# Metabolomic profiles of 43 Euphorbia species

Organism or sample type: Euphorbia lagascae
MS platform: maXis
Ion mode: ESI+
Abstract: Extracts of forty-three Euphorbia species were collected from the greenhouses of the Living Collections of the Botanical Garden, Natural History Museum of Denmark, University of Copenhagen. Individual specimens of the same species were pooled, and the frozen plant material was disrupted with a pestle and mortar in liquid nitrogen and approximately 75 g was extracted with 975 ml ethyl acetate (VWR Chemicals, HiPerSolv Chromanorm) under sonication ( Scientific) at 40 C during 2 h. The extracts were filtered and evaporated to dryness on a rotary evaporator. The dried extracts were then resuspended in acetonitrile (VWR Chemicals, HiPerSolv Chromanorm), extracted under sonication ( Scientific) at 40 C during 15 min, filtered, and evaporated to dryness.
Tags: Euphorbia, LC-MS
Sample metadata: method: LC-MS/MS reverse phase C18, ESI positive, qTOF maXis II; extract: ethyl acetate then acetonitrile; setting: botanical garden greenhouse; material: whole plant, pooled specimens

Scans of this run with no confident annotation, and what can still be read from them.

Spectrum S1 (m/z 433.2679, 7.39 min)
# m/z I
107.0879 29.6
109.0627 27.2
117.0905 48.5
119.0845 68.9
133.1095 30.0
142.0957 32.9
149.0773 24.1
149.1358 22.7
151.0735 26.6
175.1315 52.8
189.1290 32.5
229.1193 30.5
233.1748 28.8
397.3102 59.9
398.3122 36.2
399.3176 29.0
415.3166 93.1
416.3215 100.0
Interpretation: Best ion formula, uncertain: C24H37N2O5+. This ion alone may not settle the call.

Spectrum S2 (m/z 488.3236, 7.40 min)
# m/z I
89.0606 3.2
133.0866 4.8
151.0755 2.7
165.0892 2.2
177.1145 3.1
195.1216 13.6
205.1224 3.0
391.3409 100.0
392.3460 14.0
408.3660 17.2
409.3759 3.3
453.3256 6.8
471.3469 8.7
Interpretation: Tentatively CCCCCCCCCCCCCCOCCOCCOCCOCCOS(=O)(=O)O or a related isomer (C22H46O8S, [M+NH4]+).
Assigned peaks: 195.1216 C8H19O5+; 391.3409 C22H47O5+ loss of H3NO3S
Ranked candidates for C22H46O8S [M+NH4]+: CCCCCCCCCCCCCCOCCOCCOCCOCCOS(=O)(=O)O 61%; not listed 39%

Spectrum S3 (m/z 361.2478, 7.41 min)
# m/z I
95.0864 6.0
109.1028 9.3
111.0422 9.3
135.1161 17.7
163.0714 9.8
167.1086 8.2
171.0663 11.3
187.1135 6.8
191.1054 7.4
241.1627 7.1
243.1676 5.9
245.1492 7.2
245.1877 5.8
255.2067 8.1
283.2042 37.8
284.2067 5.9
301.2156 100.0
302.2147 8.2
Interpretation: No confident formula. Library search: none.

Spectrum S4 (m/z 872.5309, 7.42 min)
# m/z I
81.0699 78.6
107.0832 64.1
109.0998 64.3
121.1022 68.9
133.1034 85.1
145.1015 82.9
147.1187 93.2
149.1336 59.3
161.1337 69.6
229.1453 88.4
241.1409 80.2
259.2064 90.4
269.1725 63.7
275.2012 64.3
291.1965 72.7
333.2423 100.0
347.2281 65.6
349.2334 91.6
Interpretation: Best ion formula, uncertain: C45H78NO15+. This scan alone may not settle the call.
Assigned peaks: 81.0699 C6H9+; 109.0998 C8H13+; 229.1453 C15H19NO+•; 241.1409 C13H21O4+; 269.1725 C15H25O4+; 291.1965 C21H25N+•; 333.2423 C24H31N+•; 349.2334 C21H33O4+

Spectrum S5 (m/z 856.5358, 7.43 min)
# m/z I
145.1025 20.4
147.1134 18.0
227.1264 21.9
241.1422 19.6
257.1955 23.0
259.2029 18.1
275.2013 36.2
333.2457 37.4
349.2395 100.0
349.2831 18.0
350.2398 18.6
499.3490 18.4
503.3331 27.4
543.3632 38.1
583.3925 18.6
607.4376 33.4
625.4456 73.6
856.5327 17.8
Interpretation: No confident formula. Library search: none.

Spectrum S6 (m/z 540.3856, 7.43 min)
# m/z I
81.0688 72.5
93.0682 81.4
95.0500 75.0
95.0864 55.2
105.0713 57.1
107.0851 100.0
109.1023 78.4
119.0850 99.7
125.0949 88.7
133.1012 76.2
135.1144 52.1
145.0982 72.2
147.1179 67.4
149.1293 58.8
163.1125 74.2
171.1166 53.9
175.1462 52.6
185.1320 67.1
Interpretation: Best ion formula, uncertain: C30H54NO7+. This scan alone may not settle the call.

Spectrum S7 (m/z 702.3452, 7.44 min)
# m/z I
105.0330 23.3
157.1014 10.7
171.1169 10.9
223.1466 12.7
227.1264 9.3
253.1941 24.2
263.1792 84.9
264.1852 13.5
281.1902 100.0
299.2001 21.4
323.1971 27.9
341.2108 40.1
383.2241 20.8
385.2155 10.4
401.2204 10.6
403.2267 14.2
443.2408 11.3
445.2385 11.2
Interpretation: Ion formula C37H52NO12+; adduct and structure open.

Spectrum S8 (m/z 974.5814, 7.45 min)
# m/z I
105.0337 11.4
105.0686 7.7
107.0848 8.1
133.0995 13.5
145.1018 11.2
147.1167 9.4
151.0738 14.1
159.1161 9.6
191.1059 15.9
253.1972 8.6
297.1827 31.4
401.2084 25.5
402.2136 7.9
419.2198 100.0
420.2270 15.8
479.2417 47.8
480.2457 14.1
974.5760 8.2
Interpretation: Low-mass fragments fit 159.1161 C12H15+, 107.0848 C8H11+, 105.0686 C8H9+. No confident formula. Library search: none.
